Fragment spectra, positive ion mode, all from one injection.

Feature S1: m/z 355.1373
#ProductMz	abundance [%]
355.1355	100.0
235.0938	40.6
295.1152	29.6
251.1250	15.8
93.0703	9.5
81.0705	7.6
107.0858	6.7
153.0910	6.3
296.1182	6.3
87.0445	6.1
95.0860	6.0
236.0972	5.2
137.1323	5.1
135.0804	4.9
Ion C15H24NaO8+, likely [M+Na]+ of C15H24O8; structure open. Elutes at 3.5 min.
Fragment ions: 81.0705 C6H9+; 87.0445 C4H7O2+; 93.0703 C7H9+; 95.0860 C7H11+; 107.0858 C8H11+; 135.0804 C9H11O+; 137.1323 C10H17+; 153.0910 C9H13O2+; 235.0938 C11H16NaO4+; 251.1250 C12H20NaO4+; 295.1152 C13H20NaO6+ (loss of C2H4O2); 355.1355 C15H24NaO8+ precursor

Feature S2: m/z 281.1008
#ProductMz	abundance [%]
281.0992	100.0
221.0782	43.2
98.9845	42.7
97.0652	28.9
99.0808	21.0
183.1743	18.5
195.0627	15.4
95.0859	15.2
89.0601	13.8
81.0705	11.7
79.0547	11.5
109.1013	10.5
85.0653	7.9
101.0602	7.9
Tentative composition C12H18NaO6+. Elutes at 3.5 min.
Fragment ions: 79.0547 C6H7+; 81.0705 C6H9+; 85.0653 C5H9O+; 89.0601 C4H9O2+; 95.0859 C7H11+; 97.0652 C6H9O+; 99.0808 C6H11O+; 101.0602 C5H9O2+; 109.1013 C8H13+; 195.0627 C8H12NaO4+ (loss of C4H6O2); 221.0782 C10H14NaO4+ (loss of C2H4O2); 281.0992 C12H18NaO6+ precursor

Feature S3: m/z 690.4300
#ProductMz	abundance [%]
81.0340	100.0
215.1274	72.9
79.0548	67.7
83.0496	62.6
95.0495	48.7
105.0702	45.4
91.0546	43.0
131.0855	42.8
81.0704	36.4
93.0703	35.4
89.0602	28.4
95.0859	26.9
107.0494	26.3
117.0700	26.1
Fragments with one fitting formula: 89.0602 C4H9O2+, 81.0704 C6H9+, 79.0548 C6H7+. Formula candidates: C35H65NO10P+ (score 0.08, explains 100%). Elutes at 3.5 min.

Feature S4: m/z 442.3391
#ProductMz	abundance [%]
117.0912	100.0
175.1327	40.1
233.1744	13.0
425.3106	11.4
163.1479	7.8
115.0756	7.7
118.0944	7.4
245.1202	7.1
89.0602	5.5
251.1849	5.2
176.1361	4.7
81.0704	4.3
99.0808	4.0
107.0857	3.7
[M+NH4]+ of C21H44O8, probably PPG (7), CC(O)COC(C)COC(C)COC(C)COC(C)COC(C)COC(C)CO. Class: Organooxygen compounds. Elutes at 3.5 min.
Fragment ions: 81.0704 C6H9+; 89.0602 C4H9O2+; 99.0808 C6H11O+; 115.0756 C6H11O2+; 117.0912 C6H13O2+; 163.1479 C12H19+; 175.1327 C9H19O3+; 233.1744 C12H25O4+; 251.1849 C12H27O5+; 425.3106 C21H45O8+ (loss of NH3)
Ranked candidates for C21H44O8 [M+NH4]+: PPG (7), CC(O)COC(C)COC(C)COC(C)COC(C)COC(C)COC(C)CO: 73%; CC(O)COCC(C)OCC(C)OCC(C)OCC(C)OCC(C)OCC(C)O: 4%; something else: 23%

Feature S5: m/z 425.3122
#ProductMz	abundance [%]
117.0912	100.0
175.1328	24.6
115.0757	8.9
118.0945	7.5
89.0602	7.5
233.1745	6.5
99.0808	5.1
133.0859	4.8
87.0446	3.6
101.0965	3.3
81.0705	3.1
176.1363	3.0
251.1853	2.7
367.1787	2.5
Tentatively PPG (7), CC(O)COC(C)COC(C)COC(C)COC(C)COC(C)COC(C)CO (C21H44O8, [M+H]+). Class: Organooxygen compounds. Elutes at 3.5 min.
Fragment ions: 89.0602 C4H9O2+; 99.0808 C6H11O+; 115.0757 C6H11O2+; 117.0912 C6H13O2+; 175.1328 C9H19O3+; 233.1745 C12H25O4+
Ranked candidates for C21H44O8 [M+H]+: PPG (7), CC(O)COC(C)COC(C)COC(C)COC(C)COC(C)COC(C)CO: 67%; CC(O)COCC(C)OCC(C)OCC(C)OCC(C)OCC(C)OCC(C)O: 7%; OCCCOCCCOCCCOCCCOCCCOCCCOCCCO: 6%; something else: 20%

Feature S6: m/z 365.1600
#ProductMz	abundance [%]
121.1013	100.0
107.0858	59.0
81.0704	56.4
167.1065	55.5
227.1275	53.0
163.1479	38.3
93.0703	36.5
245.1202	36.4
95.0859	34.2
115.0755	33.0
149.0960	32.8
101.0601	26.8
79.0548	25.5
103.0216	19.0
Tentative composition C19H25O7+. Elutes at 3.6 min.
Fragment ions: 79.0548 C6H7+; 81.0704 C6H9+; 93.0703 C7H9+; 95.0859 C7H11+; 101.0601 C5H9O2+; 107.0858 C8H11+; 115.0755 C6H11O2+; 121.1013 C9H13+; 149.0960 C10H13O+; 163.1479 C12H19+; 167.1065 C10H15O2+; 227.1275 C12H19O4+; 245.1202 C15H17O3+

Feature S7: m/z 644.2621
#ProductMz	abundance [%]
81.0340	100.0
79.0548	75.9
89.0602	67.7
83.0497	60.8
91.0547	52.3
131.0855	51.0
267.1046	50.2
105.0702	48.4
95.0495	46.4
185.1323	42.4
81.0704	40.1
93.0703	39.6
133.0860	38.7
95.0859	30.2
Fragments with one fitting formula: 89.0602 C4H9O2+, 81.0704 C6H9+, 79.0548 C6H7+. Elutes at 3.6 min.

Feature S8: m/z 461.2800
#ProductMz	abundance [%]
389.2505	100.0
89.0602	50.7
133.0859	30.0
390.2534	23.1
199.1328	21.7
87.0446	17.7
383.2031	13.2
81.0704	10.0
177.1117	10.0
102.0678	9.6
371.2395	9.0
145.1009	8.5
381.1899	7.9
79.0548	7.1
Fragments with one fitting formula: 89.0602 C4H9O2+, 87.0446 C4H7O2+, 81.0704 C6H9+, 79.0548 C6H7+. Elutes at 3.6 min.

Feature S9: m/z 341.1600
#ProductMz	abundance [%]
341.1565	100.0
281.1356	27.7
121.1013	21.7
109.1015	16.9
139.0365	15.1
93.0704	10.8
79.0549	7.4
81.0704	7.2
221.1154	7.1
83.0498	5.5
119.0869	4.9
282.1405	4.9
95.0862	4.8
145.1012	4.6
Tentative composition C15H26NaO7+. A better scan would help confirm this. Elutes at 3.6 min.
Fragment ions: 79.0549 C6H7+; 81.0704 C6H9+; 83.0498 C5H7O+; 93.0704 C7H9+; 95.0862 C7H11+; 109.1015 C8H13+; 119.0869 C9H11+; 121.1013 C9H13+; 139.0365 C5H8NaO3+; 145.1012 C11H13+; 281.1356 C13H22NaO5+ (loss of C2H4O2); 341.1565 C15H26NaO7+ precursor

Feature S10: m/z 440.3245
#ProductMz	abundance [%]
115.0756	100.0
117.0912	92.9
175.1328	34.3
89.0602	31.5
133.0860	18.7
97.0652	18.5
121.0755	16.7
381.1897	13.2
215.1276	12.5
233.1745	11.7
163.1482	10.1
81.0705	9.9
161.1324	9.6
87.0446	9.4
Fragments with one fitting formula: 89.0602 C4H9O2+, 87.0446 C4H7O2+, 81.0705 C6H9+. Elutes at 3.6 min.

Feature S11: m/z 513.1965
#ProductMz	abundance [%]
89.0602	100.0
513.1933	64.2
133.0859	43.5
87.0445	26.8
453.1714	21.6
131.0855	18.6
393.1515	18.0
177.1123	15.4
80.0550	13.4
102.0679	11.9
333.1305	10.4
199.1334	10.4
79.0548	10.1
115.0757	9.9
Losses from the precursor: C6H12O6 to 333.1305. Fragments with one fitting formula: 89.0602 C4H9O2+, 87.0445 C4H7O2+, 79.0548 C6H7+. Formula candidates: C24H33O12+ (score 0.34, explains 88%). Elutes at 3.6 min.

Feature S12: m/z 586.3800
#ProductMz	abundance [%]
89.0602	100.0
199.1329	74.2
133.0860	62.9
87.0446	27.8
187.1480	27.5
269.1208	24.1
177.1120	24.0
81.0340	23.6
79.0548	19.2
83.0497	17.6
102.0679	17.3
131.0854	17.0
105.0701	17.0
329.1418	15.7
Fragments with one fitting formula: 89.0602 C4H9O2+, 87.0446 C4H7O2+, 79.0548 C6H7+. Elutes at 3.6 min.

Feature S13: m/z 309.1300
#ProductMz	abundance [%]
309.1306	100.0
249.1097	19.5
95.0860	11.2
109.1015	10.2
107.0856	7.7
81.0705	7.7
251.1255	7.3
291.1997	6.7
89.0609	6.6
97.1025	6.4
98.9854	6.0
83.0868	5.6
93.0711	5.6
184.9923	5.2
Tentative composition C14H22NaO6+. The call may need more than this one scan. Elutes at 3.6 min.
Fragment ions: 81.0705 C6H9+; 83.0868 C6H11+; 89.0609 C4H9O2+; 93.0711 C7H9+; 95.0860 C7H11+; 97.1025 C7H13+; 107.0856 C8H11+; 109.1015 C8H13+; 249.1097 C12H18NaO4+ (loss of C2H4O2); 309.1306 C14H22NaO6+ precursor

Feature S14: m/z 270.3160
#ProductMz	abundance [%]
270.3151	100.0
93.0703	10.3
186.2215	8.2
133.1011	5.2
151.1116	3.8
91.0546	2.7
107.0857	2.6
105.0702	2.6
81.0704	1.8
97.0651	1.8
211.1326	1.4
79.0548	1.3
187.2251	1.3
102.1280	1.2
Tentative composition C18H40N+. A better scan would help confirm this. Elutes at 3.7 min.

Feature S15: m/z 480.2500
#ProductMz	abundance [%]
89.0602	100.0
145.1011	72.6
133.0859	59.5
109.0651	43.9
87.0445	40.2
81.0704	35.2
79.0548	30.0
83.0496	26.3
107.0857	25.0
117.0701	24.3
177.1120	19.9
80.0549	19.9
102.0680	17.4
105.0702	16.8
Fragments with one fitting formula: 89.0602 C4H9O2+, 87.0445 C4H7O2+, 81.0704 C6H9+, 79.0548 C6H7+. Elutes at 3.7 min.

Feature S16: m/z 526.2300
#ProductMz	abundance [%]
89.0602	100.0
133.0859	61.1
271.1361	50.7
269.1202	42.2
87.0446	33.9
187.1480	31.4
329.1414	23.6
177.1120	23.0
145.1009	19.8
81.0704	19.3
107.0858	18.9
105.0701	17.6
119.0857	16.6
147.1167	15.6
Fragments with one fitting formula: 89.0602 C4H9O2+, 87.0446 C4H7O2+, 81.0704 C6H9+. Formula candidates: C25H36NO11+ (score 0.12, explains 96%). Elutes at 3.7 min.

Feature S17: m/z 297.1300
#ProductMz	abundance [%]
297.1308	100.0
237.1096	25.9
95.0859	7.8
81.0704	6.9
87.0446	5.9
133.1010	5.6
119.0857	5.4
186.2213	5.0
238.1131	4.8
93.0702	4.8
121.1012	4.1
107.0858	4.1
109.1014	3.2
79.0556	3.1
Tentative composition C13H22NaO6+. Another ion of the same compound would help confirm this. Elutes at 3.7 min.
Fragment ions: 79.0556 C6H7+; 81.0704 C6H9+; 87.0446 C4H7O2+; 93.0702 C7H9+; 95.0859 C7H11+; 107.0858 C8H11+; 109.1014 C8H13+; 119.0857 C9H11+; 121.1012 C9H13+; 237.1096 C11H18NaO4+ (loss of C2H4O2); 297.1308 C13H22NaO6+ precursor

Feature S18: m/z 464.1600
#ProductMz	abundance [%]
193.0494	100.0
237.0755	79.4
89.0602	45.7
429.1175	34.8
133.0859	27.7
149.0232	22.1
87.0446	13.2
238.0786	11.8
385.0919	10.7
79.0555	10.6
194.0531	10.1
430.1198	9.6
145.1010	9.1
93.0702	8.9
Fragments with one fitting formula: 89.0602 C4H9O2+, 87.0446 C4H7O2+, 79.0555 C6H7+. Elutes at 3.7 min.

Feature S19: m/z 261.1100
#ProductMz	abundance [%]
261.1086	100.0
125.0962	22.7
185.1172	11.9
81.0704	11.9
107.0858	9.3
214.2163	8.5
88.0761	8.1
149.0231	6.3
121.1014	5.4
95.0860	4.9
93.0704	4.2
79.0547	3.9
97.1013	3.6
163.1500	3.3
Tentative composition C13H18NaO4+. Elutes at 3.7 min.
Fragment ions: 79.0547 C6H7+; 81.0704 C6H9+; 93.0704 C7H9+; 95.0860 C7H11+; 97.1013 C7H13+; 107.0858 C8H11+; 121.1014 C9H13+; 125.0962 C8H13O+; 149.0231 C8H5O3+; 261.1086 C13H18NaO4+ precursor

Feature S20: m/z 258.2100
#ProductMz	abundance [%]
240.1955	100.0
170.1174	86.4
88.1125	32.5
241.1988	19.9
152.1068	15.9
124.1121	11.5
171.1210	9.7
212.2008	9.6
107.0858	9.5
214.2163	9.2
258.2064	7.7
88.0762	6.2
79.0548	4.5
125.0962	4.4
Ion C14H28NO3+, likely [M+H]+ of C14H27NO3; structure open. Elutes at 3.8 min.
Fragment ions: 79.0548 C6H7+; 88.0762 C4H10NO+; 88.1125 C5H14N+; 107.0858 C8H11+; 124.1121 C8H14N+; 125.0962 C8H13O+; 170.1174 C9H16NO2+ (loss of C5H12O); 212.2008 C13H26NO+ (loss of CH2O2); 214.2163 C13H28NO+ (loss of CO2); 240.1955 C14H26NO2+ (loss of H2O); 258.2064 C14H28NO3+ precursor

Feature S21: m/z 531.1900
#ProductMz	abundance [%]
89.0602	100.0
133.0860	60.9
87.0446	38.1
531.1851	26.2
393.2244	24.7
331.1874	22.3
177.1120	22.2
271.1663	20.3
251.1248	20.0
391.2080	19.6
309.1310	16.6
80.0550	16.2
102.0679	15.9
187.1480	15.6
Fragments with one fitting formula: 89.0602 C4H9O2+, 87.0446 C4H7O2+. Formula candidates: C25H31N4O7S+ (score 0.09, explains 96%). Elutes at 3.8 min.

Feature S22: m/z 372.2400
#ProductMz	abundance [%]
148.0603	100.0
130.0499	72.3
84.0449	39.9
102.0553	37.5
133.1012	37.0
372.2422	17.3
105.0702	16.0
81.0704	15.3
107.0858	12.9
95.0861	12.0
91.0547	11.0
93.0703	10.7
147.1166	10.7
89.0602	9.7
Ion C19H34NO6+, likely [M+H]+ of C19H33NO6; structure open. Class: Carboxylic acids and derivatives. Elutes at 3.8 min.
Fragment ions: 81.0704 C6H9+; 84.0449 C4H6NO+; 89.0602 C4H9O2+; 91.0547 C7H7+; 93.0703 C7H9+; 95.0861 C7H11+; 102.0553 C4H8NO2+; 105.0702 C8H9+; 107.0858 C8H11+; 130.0499 C5H8NO3+; 147.1166 C11H15+; 148.0603 C5H10NO4+; 372.2422 C19H34NO6+ precursor

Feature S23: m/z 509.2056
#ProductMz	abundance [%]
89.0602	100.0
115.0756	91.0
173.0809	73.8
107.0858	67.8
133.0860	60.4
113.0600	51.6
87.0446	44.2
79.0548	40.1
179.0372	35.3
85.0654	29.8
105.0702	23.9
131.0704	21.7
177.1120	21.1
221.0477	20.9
Fragments with one fitting formula: 89.0602 C4H9O2+, 87.0446 C4H7O2+, 79.0548 C6H7+. Elutes at 3.8 min.

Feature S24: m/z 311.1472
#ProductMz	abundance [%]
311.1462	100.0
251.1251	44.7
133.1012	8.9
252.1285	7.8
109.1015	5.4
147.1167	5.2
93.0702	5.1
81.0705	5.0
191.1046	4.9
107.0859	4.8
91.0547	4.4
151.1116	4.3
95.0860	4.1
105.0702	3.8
Tentative composition C14H24NaO6+. Elutes at 3.8 min.
Fragment ions: 81.0705 C6H9+; 91.0547 C7H7+; 93.0702 C7H9+; 95.0860 C7H11+; 105.0702 C8H9+; 107.0859 C8H11+; 109.1015 C8H13+; 147.1167 C11H15+; 151.1116 C10H15O+; 191.1046 C10H16NaO2+; 251.1251 C12H20NaO4+ (loss of C2H4O2); 311.1462 C14H24NaO6+ precursor

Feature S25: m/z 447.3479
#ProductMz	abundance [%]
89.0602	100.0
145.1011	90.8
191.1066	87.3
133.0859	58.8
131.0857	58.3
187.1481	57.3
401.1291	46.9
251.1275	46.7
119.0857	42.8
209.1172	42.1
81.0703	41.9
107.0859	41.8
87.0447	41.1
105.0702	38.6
Fragments with one fitting formula: 89.0602 C4H9O2+, 87.0447 C4H7O2+. Elutes at 3.8 min.

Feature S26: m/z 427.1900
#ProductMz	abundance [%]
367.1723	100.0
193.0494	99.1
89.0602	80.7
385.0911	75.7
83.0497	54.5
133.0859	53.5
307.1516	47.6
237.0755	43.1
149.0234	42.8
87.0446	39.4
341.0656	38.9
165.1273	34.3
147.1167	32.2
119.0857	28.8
Ion C19H32NaO9+, likely [M+Na]+ of C19H32O9; structure open. Another ion of the same compound would help confirm this. Elutes at 3.8 min.
Fragment ions: 83.0497 C5H7O+; 87.0446 C4H7O2+; 89.0602 C4H9O2+; 119.0857 C9H11+; 147.1167 C11H15+; 149.0234 C8H5O3+; 165.1273 C11H17O+; 237.0755 C10H14NaO5+; 367.1723 C17H28NaO7+ (loss of C2H4O2)

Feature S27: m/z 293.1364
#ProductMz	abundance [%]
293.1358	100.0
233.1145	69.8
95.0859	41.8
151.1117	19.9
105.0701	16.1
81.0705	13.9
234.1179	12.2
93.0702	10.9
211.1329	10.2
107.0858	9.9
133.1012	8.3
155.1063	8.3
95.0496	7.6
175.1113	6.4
Tentative composition C14H22NaO5+. Elutes at 3.8 min.
Fragment ions: 81.0705 C6H9+; 93.0702 C7H9+; 95.0496 C6H7O+; 95.0859 C7H11+; 105.0701 C8H9+; 107.0858 C8H11+; 151.1117 C10H15O+; 233.1145 C12H18NaO3+ (loss of C2H4O2); 293.1358 C14H22NaO5+ precursor

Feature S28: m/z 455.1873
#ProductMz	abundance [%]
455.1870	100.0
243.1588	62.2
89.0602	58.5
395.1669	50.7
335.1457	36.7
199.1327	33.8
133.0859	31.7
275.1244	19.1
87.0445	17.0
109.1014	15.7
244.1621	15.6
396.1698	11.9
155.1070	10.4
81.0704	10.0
Tentative composition C20H32NaO10+. Another ion of the same compound would help confirm this. Elutes at 3.8 min.
Fragment ions: 81.0704 C6H9+; 87.0445 C4H7O2+; 89.0602 C4H9O2+; 109.1014 C8H13+; 155.1070 C9H15O2+; 275.1244 C14H20NaO4+; 335.1457 C16H24NaO6+; 395.1669 C18H28NaO8+ (loss of C2H4O2); 455.1870 C20H32NaO10+ precursor

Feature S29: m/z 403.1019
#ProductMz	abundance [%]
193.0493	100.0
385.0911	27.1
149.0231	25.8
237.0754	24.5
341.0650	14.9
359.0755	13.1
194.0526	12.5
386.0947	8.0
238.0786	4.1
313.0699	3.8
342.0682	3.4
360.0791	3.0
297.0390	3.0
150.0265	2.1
Tentatively O=C(O)c1ccc(C(=O)OCCOC(=O)c2ccc(C(=O)OCCO)cc2)cc1 (C20H18O9, [M+H]+). Class: Benzene and substituted derivatives. Elutes at 3.8 min.
Fragment ions: 149.0231 C8H5O3+; 193.0493 C10H9O4+; 237.0754 C12H13O5+; 341.0650 C18H13O7+ (loss of C2H6O2); 359.0755 C18H15O8+ (loss of C2H4O); 385.0911 C20H17O8+ (loss of H2O)
Ranked candidates for C20H18O9 [M+H]+: O=C(O)c1ccc(C(=O)OCCOC(=O)c2ccc(C(=O)OCCO)cc2)cc1: 57%; O=C(O)c1ccc(C(=O)OCCOCCOC(=O)c2ccc(C(=O)O)cc2)cc1: 3%; something else: 40%

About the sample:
Sample origin: Homo sapiens
Instrument: Q Exactive
Preparation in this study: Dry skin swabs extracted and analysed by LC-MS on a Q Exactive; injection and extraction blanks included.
Material: skin swab, left hip (dry swab)
Clinical group: post rupture
Time: 6 days since placement
Title: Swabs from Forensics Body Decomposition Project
